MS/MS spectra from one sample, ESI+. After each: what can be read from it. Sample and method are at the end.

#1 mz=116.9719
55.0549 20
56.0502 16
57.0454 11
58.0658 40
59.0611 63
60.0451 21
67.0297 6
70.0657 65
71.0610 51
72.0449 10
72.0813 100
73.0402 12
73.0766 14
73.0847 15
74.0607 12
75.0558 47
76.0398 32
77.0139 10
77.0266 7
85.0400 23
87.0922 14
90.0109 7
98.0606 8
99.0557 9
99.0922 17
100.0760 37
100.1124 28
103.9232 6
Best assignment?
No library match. No formula scored well. Retention time: 476 s.

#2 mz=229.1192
97.0763 13 C5H9N2+
106.0402 41 C5H4N3+
110.0714 12 C5H8N3+
116.9517 12
118.9493 20
119.9572 21
119.9752 17
120.0555 12 C6H6N3+
121.9727 43
122.0714 15 C6H8N3+
134.0712 15 C7H8N3+ (loss of C4H5N3)
136.9597 14
143.9807 14
146.0711 13 C8H8N3+ (loss of C3H5N3)
147.0663 100 C7H7N4+ (loss of C4H6N2)
147.0789 18 C8H9N3+•
147.9518 17
148.0868 20 C8H10N3+ (loss of C3H3N3)
149.0821 23 C7H9N4+ (loss of C4H4N2)
161.0822 14 C8H9N4+ (loss of C3H4N2)
163.9649 23
165.9622 49
187.0976 65 C10H11N4+ (loss of CH2N2)
188.0930 63 C9H10N5+ (loss of C2H3N)
188.1055 84 C10H12N4+•
189.1138 12 C10H13N4+ (loss of CN2)
190.1085 17
229.1193 68 C11H13N6+ (precursor)
Annotation?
Ion formula probably C11H13N6+. This spectrum alone may not be enough to confirm it. Confidence 0.68. Retention time: 477 s.

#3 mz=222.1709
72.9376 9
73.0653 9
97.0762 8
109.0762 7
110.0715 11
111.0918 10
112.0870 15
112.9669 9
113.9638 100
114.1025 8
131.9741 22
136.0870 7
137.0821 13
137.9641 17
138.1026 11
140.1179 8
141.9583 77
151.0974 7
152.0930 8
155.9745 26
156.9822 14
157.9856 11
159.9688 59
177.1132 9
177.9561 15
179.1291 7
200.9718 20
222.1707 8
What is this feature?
Ion formula probably C11H20N5+. This spectrum alone may not be enough to confirm it. Some main peaks are unassigned, so the spectrum may be mixed. Retention time: 477 s.

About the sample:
Species: Homo sapiens
MS platform: Q Exactive
This injection: material: blood plasma
Project: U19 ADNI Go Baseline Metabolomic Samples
